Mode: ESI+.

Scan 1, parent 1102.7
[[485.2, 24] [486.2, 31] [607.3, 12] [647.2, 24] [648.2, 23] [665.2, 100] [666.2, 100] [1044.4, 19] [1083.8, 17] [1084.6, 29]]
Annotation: [M+H]+ of C60H92N8O11; probably Aureobasidin A, CCC(C)C1NC(=O)C2CCCN2C(=O)C(Cc2ccccc2)N(C)C(=O)C(Cc2ccccc2)NC(=O)C(C(C)C)N(C)C(=O)C(C(C)CC)OC(=O)C(C(C)(C)O)N(C)C(=O)C(CC(C)C)NC(=O)C(C(C)C)N(C)C1=O or a near isomer. What was isolated is the M+1 isotope of that ion. Estimated probability 0.71. Observed at 44.6 min. Energy setting: 35.

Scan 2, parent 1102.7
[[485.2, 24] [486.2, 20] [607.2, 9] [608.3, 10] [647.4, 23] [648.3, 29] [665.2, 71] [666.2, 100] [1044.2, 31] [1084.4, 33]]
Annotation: Tentatively Aureobasidin A, CCC(C)C1NC(=O)C2CCCN2C(=O)C(Cc2ccccc2)N(C)C(=O)C(Cc2ccccc2)NC(=O)C(C(C)C)N(C)C(=O)C(C(C)CC)OC(=O)C(C(C)(C)O)N(C)C(=O)C(CC(C)C)NC(=O)C(C(C)C)N(C)C1=O or a related isomer (C60H92N8O11, [M+H]+). What was isolated is the M+1 isotope of that ion. Estimated probability 0.52. Observed at 48.6 min. Energy setting: 35.

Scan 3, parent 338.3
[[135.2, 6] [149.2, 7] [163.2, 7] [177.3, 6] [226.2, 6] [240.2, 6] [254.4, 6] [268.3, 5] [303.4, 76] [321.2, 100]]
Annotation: Ion formula probably C22H44NO+. This spectrum alone may not be enough to confirm it. Observed at 50.3 min. Energy setting: 35.

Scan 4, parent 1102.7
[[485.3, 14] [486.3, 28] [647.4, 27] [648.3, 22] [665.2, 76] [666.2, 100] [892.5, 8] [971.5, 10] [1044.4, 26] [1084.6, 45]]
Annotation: Ion formula probably C60H93N8O11+. What was isolated is the M+1 isotope of that ion. Observed at 50.5 min. Energy setting: 35.

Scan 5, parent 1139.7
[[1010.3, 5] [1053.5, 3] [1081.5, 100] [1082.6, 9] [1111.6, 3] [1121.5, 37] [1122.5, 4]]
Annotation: Ion formula probably C60H92KN8O11+. Another ion of the same compound would help confirm this. Observed at 50.5 min. Energy setting: 35.

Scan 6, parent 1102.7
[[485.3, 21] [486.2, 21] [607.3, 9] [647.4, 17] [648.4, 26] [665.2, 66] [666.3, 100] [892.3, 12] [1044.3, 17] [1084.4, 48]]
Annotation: Tentatively Aureobasidin A, CCC(C)C1NC(=O)C2CCCN2C(=O)C(Cc2ccccc2)N(C)C(=O)C(Cc2ccccc2)NC(=O)C(C(C)C)N(C)C(=O)C(C(C)CC)OC(=O)C(C(C)(C)O)N(C)C(=O)C(CC(C)C)NC(=O)C(C(C)C)N(C)C1=O or a related isomer (C60H92N8O11, [M+H]+). Likely class: Peptidomimetics. What was isolated is the M+1 isotope of that ion. Estimated probability 0.52. Observed at 52.5 min. Energy setting: 35.

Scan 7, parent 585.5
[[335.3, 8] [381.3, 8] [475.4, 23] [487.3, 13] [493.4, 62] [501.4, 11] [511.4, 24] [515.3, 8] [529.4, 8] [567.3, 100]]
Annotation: Ion formula probably C37H61O5+. This spectrum alone may not be enough to confirm it. Observed at 54.8 min. Energy setting: 35.

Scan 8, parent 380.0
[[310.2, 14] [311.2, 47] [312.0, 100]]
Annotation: Reads as inorganic or metal-containing ion. A better scan would help confirm this. Estimated probability 0.78. Observed at 54.9 min. Energy setting: 35.

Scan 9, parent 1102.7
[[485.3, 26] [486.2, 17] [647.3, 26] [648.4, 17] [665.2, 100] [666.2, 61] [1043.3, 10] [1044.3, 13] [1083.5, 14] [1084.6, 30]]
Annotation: Tentatively Aureobasidin A, CCC(C)C1NC(=O)C2CCCN2C(=O)C(Cc2ccccc2)N(C)C(=O)C(Cc2ccccc2)NC(=O)C(C(C)C)N(C)C(=O)C(C(C)CC)OC(=O)C(C(C)(C)O)N(C)C(=O)C(CC(C)C)NC(=O)C(C(C)C)N(C)C1=O or a related isomer (C60H92N8O11, [M+H]+). What was isolated is the M+1 isotope of that ion. Estimated probability 0.52. Observed at 55.1 min. Energy setting: 35.

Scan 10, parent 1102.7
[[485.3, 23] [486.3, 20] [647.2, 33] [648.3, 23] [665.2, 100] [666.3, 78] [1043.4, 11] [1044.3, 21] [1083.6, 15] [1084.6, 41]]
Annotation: Tentatively Aureobasidin A, CCC(C)C1NC(=O)C2CCCN2C(=O)C(Cc2ccccc2)N(C)C(=O)C(Cc2ccccc2)NC(=O)C(C(C)C)N(C)C(=O)C(C(C)CC)OC(=O)C(C(C)(C)O)N(C)C(=O)C(CC(C)C)NC(=O)C(C(C)C)N(C)C1=O or a related isomer (C60H92N8O11, [M+H]+). What was isolated is the M+1 isotope of that ion. Estimated probability 0.52. Observed at 55.5 min. Energy setting: 35.

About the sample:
Species named by the depositors: Spinacia oleracea
Instrument: LTQ-FT (Thermo Fisher Scientific)
Sample: organism: Spinacia oleracea; tissue: leaf; treatment: no film
Repository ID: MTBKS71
